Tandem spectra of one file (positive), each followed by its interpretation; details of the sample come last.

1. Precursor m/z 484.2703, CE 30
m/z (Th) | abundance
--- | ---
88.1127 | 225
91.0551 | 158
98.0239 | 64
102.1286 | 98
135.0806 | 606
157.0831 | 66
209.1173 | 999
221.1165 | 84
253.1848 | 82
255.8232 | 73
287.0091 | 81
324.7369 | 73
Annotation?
The ion is C28H38NO6+. tR 248 s.

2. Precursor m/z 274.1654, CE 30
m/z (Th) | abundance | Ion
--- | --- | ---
111.9584 | 743 | 
113.0600 | 999 | C6H9O2+
214.8722 | 624 | 
221.1176 | 559 | C13H17O3+ (loss of 2 H2O + NH3)
What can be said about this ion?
Best ion formula, uncertain: C13H24NO5+. This scan alone may not settle the call. The spectrum may be mixed. tR 247 s.

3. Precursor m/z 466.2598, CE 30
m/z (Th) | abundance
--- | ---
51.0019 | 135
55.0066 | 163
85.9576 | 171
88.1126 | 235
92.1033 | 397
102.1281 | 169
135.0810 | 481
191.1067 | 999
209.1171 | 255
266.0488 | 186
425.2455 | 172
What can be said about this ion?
Best ion formula, uncertain: C28H36NO5+. This scan alone may not settle the call. tR 246 s.

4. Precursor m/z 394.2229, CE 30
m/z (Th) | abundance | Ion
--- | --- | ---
88.1127 | 35 | 
92.1014 | 69 | 
112.0878 | 26 | 
118.1076 | 23 | 
135.0807 | 416 | C9H11O+
209.0969 | 40 | 
209.1174 | 999 | C12H17O3+
209.1376 | 42 | 
Identity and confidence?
Tentatively Bisphenol A bis(2,3-dihydroxypropyl) ether, CC(C)(c1ccc(OCC(O)CO)cc1)c1ccc(OCC(O)CO)cc1 (C21H28O6, [M+NH4]+). Likely class: Benzene and substituted derivatives. tR 245 s.
Ranked candidates for C21H28O6 [M+NH4]+: Bisphenol A bis(2,3-dihydroxypropyl) ether, CC(C)(c1ccc(OCC(O)CO)cc1)c1ccc(OCC(O)CO)cc1 0.54; other 0.46

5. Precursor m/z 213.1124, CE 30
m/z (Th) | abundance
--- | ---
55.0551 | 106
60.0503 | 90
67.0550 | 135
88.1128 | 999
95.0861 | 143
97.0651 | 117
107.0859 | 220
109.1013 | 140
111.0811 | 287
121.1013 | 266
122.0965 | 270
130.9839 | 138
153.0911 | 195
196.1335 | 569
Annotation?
Best ion formula, uncertain: C11H17O4+. This spectrum alone may not be enough to confirm it. The spectrum may be mixed. tR 244 s.

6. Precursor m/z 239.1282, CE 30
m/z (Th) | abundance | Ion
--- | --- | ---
66.0494 | 96 | 
89.0602 | 151 | C4H9O2+
91.0547 | 122 | C7H7+
92.1018 | 167 | 
93.0707 | 123 | C7H9+
95.0860 | 170 | C7H11+
101.0604 | 125 | C5H9O2+
102.1283 | 999 | 
123.0809 | 200 | C8H11O+
133.1018 | 160 | C10H13+
151.1121 | 126 | C10H15O+ (loss of C3H4O3)
179.1080 | 105 | C11H15O2+ (loss of C2H4O2)
181.0865 | 118 | C10H13O3+ (loss of C3H6O)
What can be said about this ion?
The ion is C13H19O4+. May be an in-source fragment. The spectrum may be mixed. tR 247 s.

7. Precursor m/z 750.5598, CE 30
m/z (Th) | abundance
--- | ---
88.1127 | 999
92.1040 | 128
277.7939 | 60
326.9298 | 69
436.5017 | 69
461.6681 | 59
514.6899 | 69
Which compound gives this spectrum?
Formula candidates: C54H72NO+, score 0.09. Low-mass fragments fit 88.1127 C5H14N+. tR 248 s.

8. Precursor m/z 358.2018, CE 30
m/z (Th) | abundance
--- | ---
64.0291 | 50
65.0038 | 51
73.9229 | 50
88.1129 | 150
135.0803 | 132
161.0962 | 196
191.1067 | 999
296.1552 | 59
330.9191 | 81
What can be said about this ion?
The ion is C21H28NO4+. This scan alone may not settle the call. tR 243 s.

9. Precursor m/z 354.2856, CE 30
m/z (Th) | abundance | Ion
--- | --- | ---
59.0500 | 272 | C3H7O+
65.0211 | 125 | 
92.1023 | 143 | 
97.9768 | 123 | 
103.0759 | 999 | C5H11O2+
181.1543 | 144 | 
191.9065 | 137 | 
214.1662 | 151 | 
280.0900 | 138 | 
What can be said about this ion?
C17H40NO6+; most likely C17H36O6 as [M+NH4]+. No structure assigned. This scan alone may not settle the call. The spectrum may be mixed. tR 243 s.
Ranked candidates for C17H36O6 [M+NH4]+: CCCCOCCOCCOCOCCOCCOCCCC 0.38; other 0.62

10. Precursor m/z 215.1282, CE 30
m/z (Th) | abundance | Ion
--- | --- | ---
57.0284 | 223 | 
92.1024 | 379 | 
97.0652 | 717 | C6H9O+
123.0808 | 999 | C8H11O+ (loss of C3H8O3)
177.9702 | 233 | 
215.1269 | 290 | C11H19O4+ precursor
Best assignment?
C11H19O4+; most likely C11H18O4 as [M+H]+. No structure assigned. This scan alone may not settle the call. tR 243 s.

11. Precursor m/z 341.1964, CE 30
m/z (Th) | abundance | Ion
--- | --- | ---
52.0424 | 533 | 
63.9037 | 507 | 
95.0862 | 999 | C7H11+
97.0654 | 956 | C6H9O+
109.1010 | 702 | C8H13+
161.8709 | 727 | 
173.0968 | 649 | C12H13O+
315.2398 | 559 | 
What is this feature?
Best ion formula, uncertain: C18H29O6+. This spectrum alone may not be enough to confirm it. The spectrum may be mixed. tR 246 s.

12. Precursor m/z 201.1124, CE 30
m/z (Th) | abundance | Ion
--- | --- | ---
92.1019 | 999 | 
95.0861 | 854 | C7H11+
97.0658 | 769 | C6H9O+
101.0602 | 565 | C5H9O2+
115.0758 | 875 | C6H11O2+ (loss of C4H6O2)
159.1165 | 449 | 
188.2437 | 510 | 
What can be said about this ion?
Best ion formula, uncertain: C10H17O4+. The spectrum may be mixed. tR 249 s.

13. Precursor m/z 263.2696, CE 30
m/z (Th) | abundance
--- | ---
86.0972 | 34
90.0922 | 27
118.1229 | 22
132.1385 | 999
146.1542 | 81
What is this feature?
The ion at 132.1385 would be the monomer if this is a proton-bound dimer. Low-mass fragments fit 146.1542 C8H20NO+, 132.1385 C7H18NO+. tR 245 s.

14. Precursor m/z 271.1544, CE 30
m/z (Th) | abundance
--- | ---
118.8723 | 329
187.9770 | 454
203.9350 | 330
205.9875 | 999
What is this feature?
Best ion formula, uncertain: C14H23O5+. Another ion of the same compound would help confirm this. Some main peaks are unassigned, so the spectrum may be mixed. The spectrum may be mixed. tR 249 s.

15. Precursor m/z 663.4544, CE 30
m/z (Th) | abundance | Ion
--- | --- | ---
56.9087 | 60 | 
57.0708 | 112 | C4H9+
92.1057 | 85 | 
140.9752 | 74 | 
143.1039 | 76 | 
218.9264 | 76 | 
383.1397 | 249 | 
439.2046 | 503 | C26H32O4P+
495.2668 | 999 | C30H40O4P+
551.3284 | 476 | 
567.4701 | 95 | 
607.3862 | 132 | 
Annotation?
Tentatively Tris(2,4-di-tert-butylphenyl)phosphate, CC(C)(C)c1ccc(OP(=O)(Oc2ccc(C(C)(C)C)cc2C(C)(C)C)Oc2ccc(C(C)(C)C)cc2C(C)(C)C)c(C(C)(C)C)c1 (C42H63O4P, [M+H]+). This scan alone may not settle the call. tR 245 s.
Ranked candidates for C42H63O4P [M+H]+: Tris(2,4-di-tert-butylphenyl)phosphate, CC(C)(C)c1ccc(OP(=O)(Oc2ccc(C(C)(C)C)cc2C(C)(C)C)Oc2ccc(C(C)(C)C)cc2C(C)(C)C)c(C(C)(C)C)c1 0.58; other 0.42

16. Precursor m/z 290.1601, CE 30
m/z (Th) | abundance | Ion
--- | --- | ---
92.1021 | 184 | 
101.0603 | 200 | C5H9O2+
109.0652 | 193 | C7H9O+
111.0451 | 151 | C6H7O2+
127.0759 | 284 | C7H11O2+
128.1070 | 101 | 
139.1123 | 140 | C9H15O+
167.1067 | 151 | C10H15O2+
169.0860 | 925 | C9H13O3+
185.1173 | 234 | C10H17O3+
187.9768 | 161 | 
203.0040 | 122 | 
205.9877 | 999 | 
227.1272 | 245 | 
Best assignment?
Best ion formula, uncertain: C13H24NO6+. This spectrum alone may not be enough to confirm it. tR 248 s.

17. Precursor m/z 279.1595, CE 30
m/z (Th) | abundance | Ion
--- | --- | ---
57.0708 | 177 | C4H9+
57.9806 | 29 | 
71.0863 | 38 | 
149.0235 | 999 | C8H5O3+
219.7986 | 36 | 
Which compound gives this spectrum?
[M+H]+ of C16H22O4; a weak lead is Diisobutyl phthalate, CC(C)COC(=O)c1ccccc1C(=O)OCC(C)C or something close to it. tR 243 s.
Ranked candidates for C16H22O4 [M+H]+: Dibutyl phthalate, CCCCOC(=O)c1ccccc1C(=O)OCCCC 0.30; Diisobutyl phthalate, CC(C)COC(=O)c1ccccc1C(=O)OCC(C)C 0.11; Octyl hydrogen phthalate, CCCCCCCCOC(=O)c1ccccc1C(=O)O 0.09; MEHP, CCCCC(CC)COC(=O)c1ccccc1C(=O)O 0.09; other 0.41

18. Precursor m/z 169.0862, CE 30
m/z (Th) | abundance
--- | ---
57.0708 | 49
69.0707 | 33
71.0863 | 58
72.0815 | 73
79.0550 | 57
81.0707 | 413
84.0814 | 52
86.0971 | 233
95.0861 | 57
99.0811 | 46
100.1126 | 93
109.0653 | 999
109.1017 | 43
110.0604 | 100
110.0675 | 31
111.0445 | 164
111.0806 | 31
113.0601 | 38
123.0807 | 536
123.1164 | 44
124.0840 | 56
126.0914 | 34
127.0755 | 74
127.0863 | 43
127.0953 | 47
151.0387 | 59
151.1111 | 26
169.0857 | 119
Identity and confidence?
Precursor loses CH2O2 to 123.0807, C2H4O2 to 109.0653. Low-mass fragments fit 111.0445 C6H7O2+, 109.0653 C7H9O+, 95.0861 C7H11+, 81.0707 C6H9+, 79.0550 C6H7+, 71.0863 C5H11+. The spectrum may be mixed. tR 247 s.

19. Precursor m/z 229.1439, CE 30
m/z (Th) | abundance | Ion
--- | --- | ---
81.1081 | 538 | 
95.0862 | 613 | C7H11+
123.0809 | 795 | C8H11O+
135.0811 | 945 | C9H11O+ (loss of C3H10O3)
169.0861 | 999 | C9H13O3+ (loss of C3H8O)
170.9948 | 584 | 
Identity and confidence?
Best ion formula, uncertain: C12H21O4+. The spectrum may be mixed. tR 243 s.

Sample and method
Source: Homo sapiens
Instrument: Thermo Q Exactive Orbitrap
This injection: method: positive ion mode, C18 reversed phase; material: melanoma cells; extract: methanol; strain: A375; chromatography: Reversed phase; Phenomenex Kinetex C18 (30 x 2.1mm,1.7 um)
Project: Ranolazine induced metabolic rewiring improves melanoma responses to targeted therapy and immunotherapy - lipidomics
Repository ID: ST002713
